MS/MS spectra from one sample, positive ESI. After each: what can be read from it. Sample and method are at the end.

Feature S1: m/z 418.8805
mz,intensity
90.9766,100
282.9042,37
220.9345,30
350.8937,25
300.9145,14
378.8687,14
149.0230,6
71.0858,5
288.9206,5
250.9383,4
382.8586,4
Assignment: Likely inorganic or metal-containing ion. tR 3.4 min.

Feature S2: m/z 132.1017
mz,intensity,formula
86.0965,100,C5H12N+ (CH2O2 lost)
88.0231,28,
122.0192,10,
56.9652,9,
79.0180,8,
97.0284,8,
69.0702,6,C5H9+ (CH5NO2 lost)
99.0033,5,
60.0448,5,C2H6NO+ (C4H8O lost)
87.0997,4,
132.1019,4,C6H14NO2+ (precursor)
Assignment: [M+H]+ of C6H13NO2; a weak lead is Leucine, CC(C)CC(N)C(=O)O or something close to it. Class: Carboxylic acids and derivatives. tR 3.7 min.
Chance of each structure for C6H13NO2 [M+H]+: 0.50 Leucine, CC(C)CC(N)C(=O)O; 0.08 Isoleucine, CCC(C)C(N)C(=O)O; 0.03 Norleucine, CCCCC(N)C(=O)O; 0.39 something else

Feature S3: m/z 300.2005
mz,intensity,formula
89.0597,100,C4H9O2+ from *CCOCCO
133.0859,55,C6H13O3+ from *CCOCCOCCO
283.1746,35,C12H27O7+ (NH3 lost)
177.1122,13,
204.9334,11,
236.9209,9,
248.9392,6,
254.9321,6,
276.9541,6,
222.9439,5,
232.9279,4,
Assignment: [M+NH4]+ of C12H26O7, probably Hexaethylene glycol, OCCOCCOCCOCCOCCOCCO. Class: Organooxygen compounds. tR 3.4 min.
Chance of each structure for C12H26O7 [M+NH4]+: 0.90 Hexaethylene glycol, OCCOCCOCCOCCOCCOCCO; 0.10 something else

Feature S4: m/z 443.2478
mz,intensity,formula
73.0286,100,C3H5O2+
89.0597,72,C4H9O2+
232.9276,56,
133.0859,45,C6H13O3+
250.9392,35,
203.1806,11,
119.0847,8,C9H11+
109.1023,7,
134.1226,7,
Assignment: Ion formula probably C19H39O11+. tR 3.5 min.
Chance of each structure for C19H38O11 [M+H]+: 0.14 O=COCCOCCOCCOCCOCCOCCOCCOCCOCCO (in silico); 0.86 something else

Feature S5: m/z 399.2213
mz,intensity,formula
73.0286,100,C3H5O2+
89.0597,91,C4H9O2+
133.0857,44,C6H13O3+
57.0703,27,C4H9+
129.0546,20,C6H9O3+
101.0592,19,C5H9O2+
71.0857,13,C5H11+
199.0726,10,
330.8543,10,
147.0648,8,C6H11O4+
55.0547,8,C4H7+
232.9280,7,
342.3697,7,
111.0439,6,C6H7O2+
333.8612,6,
101.0960,6,C6H13O+
139.1098,5,
83.0492,5,C5H7O+
177.1122,5,C8H17O4+
Assignment: C17H35O10+; most likely C17H34O10 as [M+H]+. No structure assigned. tR 3.5 min.
Chance of each structure for C17H34O10 [M+H]+: 0.17 O=COCCOCCOCCOCCOCCOCCOCCOCCO (in silico); 0.15 O=C(O)CCOCCOCCOCCOCCOCCOCCOCCO; 0.68 something else

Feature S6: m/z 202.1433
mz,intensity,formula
184.1331,100,C10H18NO2+ (H2O lost)
202.1440,15,C10H20NO3+ (precursor)
84.9596,14,
156.1746,11,
162.0072,8,
167.9667,6,
95.0489,5,C6H7O+
185.1363,5,
160.0753,5,
84.0808,4,C5H10N+
86.0967,4,C5H12N+
143.9964,4,
Assignment: Ion formula probably C10H20NO3+. tR 3.7 min.

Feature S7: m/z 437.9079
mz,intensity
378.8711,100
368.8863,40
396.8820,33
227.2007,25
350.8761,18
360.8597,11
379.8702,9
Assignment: Likely inorganic or metal-containing ion. tR 3.8 min.

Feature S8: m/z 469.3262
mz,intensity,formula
102.0914,100,C5H12NO+
469.3273,63,C25H45N2O6+ (precursor)
428.8514,15,
123.1168,10,C9H15+
135.0030,8,C2H3N2O5+
171.1385,6,C10H19O2+
282.9016,5,
459.9189,5,
370.1138,4,
Assignment: Ion formula probably C25H45N2O6+. tR 3.6 min.

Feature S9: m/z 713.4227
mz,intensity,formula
216.1232,100,C10H18NO4+
159.0653,26,C7H11O4+
84.0808,15,C5H10N+
123.1166,14,C9H15+
81.0699,12,C6H9+
298.2007,6,C16H28NO4+
102.0913,6,C5H12NO+
713.4189,5,C36H61N2O12+ (precursor)
Assignment: Ion formula probably C36H61N2O12+. tR 3.8 min.

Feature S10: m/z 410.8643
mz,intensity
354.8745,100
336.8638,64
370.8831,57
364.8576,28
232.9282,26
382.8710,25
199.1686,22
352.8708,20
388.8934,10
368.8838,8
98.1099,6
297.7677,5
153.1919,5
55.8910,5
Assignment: Likely inorganic or metal-containing ion. tR 3.6 min.

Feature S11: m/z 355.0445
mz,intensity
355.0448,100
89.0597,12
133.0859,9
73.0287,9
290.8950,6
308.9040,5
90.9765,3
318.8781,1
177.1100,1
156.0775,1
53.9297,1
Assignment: By mass alone: 133.0859 C6H13O3+, 89.0597 C4H9O2+, 73.0287 C3H5O2+. Possible markers: 133.0859 (polyethylene glycol unit), 89.0597 (polyethylene glycol unit). Tentative formulas, best first: C10H17N2O8P2+ (score 0.27, explains 52%). tR 3.6 min.

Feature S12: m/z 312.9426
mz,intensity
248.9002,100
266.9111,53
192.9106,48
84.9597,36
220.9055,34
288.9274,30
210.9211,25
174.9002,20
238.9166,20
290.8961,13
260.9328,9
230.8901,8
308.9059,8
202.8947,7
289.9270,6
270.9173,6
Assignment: Likely inorganic or metal-containing ion. tR 3.8 min.

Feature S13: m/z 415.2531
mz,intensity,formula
89.0597,100,C4H9O2+
133.0860,49,C6H13O3+
368.8785,23,
177.1120,13,C8H17O4+
378.8727,11,
73.0287,10,C3H5O2+
375.0005,7,
386.8915,5,
Assignment: Tentatively Nonaethylene glycol, OCCOCCOCCOCCOCCOCCOCCOCCOCCO (C18H38O10, [M+H]+). Class: Organooxygen compounds. tR 3.5 min.
Chance of each structure for C18H38O10 [M+H]+: 0.60 Nonaethylene glycol, OCCOCCOCCOCCOCCOCCOCCOCCOCCO; 0.40 something else

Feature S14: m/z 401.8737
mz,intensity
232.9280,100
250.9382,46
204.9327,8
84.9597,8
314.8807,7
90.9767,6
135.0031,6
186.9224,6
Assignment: Likely inorganic or metal-containing ion. tR 3.8 min.

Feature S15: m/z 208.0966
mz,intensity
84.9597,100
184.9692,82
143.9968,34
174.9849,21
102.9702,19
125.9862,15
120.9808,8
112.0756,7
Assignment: Ion formula C11H14NO3+; adduct and structure open. This scan alone may not settle the call. Much of the strong signal is not assigned to this ion. tR 3.7 min.

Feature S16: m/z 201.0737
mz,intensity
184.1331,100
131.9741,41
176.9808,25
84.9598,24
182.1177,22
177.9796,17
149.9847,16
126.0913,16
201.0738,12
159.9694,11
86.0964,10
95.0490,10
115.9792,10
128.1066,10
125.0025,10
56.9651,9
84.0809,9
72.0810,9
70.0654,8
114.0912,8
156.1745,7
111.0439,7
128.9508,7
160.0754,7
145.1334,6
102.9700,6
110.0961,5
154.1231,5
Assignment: By mass alone: 111.0439 C6H7O2+, 95.0490 C6H7O+, 70.0654 C4H8N+. tR 3.6 min.

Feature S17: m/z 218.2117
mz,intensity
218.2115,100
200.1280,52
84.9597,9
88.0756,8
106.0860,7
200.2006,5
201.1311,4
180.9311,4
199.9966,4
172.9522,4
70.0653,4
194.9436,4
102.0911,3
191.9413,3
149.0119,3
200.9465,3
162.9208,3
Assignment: Ion formula probably C12H28NO2+. tR 3.5 min.

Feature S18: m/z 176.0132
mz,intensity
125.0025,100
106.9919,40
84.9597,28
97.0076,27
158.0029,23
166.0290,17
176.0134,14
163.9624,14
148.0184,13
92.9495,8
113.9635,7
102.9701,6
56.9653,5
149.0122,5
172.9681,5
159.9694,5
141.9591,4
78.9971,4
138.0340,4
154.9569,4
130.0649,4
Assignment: Probably not a sample metabolite as such: calcium adduct ion, CaC6H6N3O+. tR 3.8 min.

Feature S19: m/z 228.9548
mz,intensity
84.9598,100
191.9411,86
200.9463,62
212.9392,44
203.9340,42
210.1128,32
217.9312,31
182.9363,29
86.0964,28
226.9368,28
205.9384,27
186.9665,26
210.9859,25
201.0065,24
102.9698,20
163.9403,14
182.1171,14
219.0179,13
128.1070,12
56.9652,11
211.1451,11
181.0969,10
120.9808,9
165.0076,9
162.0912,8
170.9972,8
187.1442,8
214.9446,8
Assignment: Likely inorganic or metal-containing ion. tR 3.4 min.

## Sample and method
Acquired on: Q Exactive
Study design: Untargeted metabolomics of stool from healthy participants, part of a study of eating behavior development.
Run type: blank
Method: C18 RP-UHPLC, Q Exactive, positive mode
Study: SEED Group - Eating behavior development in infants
